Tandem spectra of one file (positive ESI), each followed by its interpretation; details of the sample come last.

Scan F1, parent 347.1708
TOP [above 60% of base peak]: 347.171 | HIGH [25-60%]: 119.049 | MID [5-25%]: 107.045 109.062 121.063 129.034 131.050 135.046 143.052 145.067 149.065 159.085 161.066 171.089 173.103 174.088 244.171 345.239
Ion formula probably C16H27O8+. Retention 2.9 min.

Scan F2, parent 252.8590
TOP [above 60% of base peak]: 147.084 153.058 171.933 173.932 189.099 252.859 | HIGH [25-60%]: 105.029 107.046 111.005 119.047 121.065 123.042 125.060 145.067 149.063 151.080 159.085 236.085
No confident formula. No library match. Retention 2.8 min.

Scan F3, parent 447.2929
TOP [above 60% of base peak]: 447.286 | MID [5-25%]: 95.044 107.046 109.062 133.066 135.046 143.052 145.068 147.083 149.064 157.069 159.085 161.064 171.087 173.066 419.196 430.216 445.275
Small ions: 171.087 C6H11N4O2+. No confident formula. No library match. Retention 2.9 min.

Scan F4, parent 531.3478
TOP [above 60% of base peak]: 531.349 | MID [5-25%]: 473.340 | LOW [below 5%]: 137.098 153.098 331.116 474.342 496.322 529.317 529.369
Ranked ion formulas (unconfirmed): C35H47O4+ (score 0.16, explains 34%). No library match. Retention 3.7 min.

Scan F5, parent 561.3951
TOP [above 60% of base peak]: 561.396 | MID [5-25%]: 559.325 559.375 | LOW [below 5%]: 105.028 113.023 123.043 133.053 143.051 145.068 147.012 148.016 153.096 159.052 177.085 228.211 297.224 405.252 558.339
Small ions: 113.023 C5H5O3+. No confident formula. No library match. Retention 3.7 min.

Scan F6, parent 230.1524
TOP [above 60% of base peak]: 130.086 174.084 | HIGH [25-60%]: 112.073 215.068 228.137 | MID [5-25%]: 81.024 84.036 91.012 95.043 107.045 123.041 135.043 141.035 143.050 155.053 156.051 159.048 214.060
No confident formula. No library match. Retention 2.5 min.

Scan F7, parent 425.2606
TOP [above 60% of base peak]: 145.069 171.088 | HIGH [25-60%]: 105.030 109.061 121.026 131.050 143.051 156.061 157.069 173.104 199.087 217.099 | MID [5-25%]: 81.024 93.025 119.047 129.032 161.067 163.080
Small ions: 171.088 C6H11N4O2+. No confident formula. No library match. Retention 3.3 min.

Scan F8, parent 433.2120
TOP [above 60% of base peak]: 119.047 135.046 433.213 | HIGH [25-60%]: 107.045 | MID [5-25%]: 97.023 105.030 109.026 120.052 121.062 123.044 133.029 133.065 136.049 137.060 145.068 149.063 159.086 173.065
Small ions: 123.044 C7H7O2+. No confident formula. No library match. Retention 3.2 min.

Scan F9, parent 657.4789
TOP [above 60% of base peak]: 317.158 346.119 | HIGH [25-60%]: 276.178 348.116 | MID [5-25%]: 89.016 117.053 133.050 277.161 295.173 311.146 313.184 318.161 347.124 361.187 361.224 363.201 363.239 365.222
Small ions: 133.050 C5H9O4+. No confident formula. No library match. Retention 3.3 min.

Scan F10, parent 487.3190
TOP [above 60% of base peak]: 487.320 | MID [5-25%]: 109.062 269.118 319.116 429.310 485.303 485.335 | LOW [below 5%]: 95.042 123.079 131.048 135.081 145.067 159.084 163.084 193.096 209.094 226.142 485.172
Small ions: 135.081 C9H11O+. No confident formula. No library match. Retention 3.6 min.

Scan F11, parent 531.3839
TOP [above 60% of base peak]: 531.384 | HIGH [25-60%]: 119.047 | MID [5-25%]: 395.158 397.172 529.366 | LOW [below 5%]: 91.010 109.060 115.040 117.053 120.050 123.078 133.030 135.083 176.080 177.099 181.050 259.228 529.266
Small ions: 115.040 C5H7O3+. No confident formula. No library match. Retention 3.9 min.

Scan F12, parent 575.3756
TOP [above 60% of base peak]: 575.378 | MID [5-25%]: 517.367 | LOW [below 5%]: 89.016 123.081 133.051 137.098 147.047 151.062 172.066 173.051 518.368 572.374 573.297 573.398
Small ions: 133.051 C6H5N4+, 123.081 C8H11O+. No confident formula. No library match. Retention 3.7 min.

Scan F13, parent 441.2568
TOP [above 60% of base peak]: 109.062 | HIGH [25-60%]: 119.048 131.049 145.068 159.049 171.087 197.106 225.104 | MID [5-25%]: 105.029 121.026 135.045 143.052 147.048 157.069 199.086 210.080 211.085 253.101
Small ions: 131.049 C9H7O+. No confident formula. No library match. Retention 3.3 min.

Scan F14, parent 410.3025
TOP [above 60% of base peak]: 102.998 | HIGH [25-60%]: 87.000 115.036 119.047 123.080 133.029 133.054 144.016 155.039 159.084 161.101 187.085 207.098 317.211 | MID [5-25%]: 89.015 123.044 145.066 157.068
Small ions: 123.080 C8H11O+, 123.044 C7H7O2+. No confident formula. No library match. Retention 3.4 min.

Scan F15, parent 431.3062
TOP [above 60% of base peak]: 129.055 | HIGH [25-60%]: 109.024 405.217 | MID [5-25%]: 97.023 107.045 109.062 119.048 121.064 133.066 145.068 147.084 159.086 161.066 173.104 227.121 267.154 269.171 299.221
Small ions: 129.055 C6H9O3+. No confident formula. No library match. Retention 2.9 min.

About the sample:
Species: Pseudo-nitzschia multistriata
Acquired on: impact HD
Preparation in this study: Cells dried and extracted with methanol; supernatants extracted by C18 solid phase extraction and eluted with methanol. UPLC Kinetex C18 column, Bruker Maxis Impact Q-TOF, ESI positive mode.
Material: culture supernatant (exometabolome)
Extract: methanol; C18 solid phase extraction
Project: Pseudo-nitzschia multistriata
Repository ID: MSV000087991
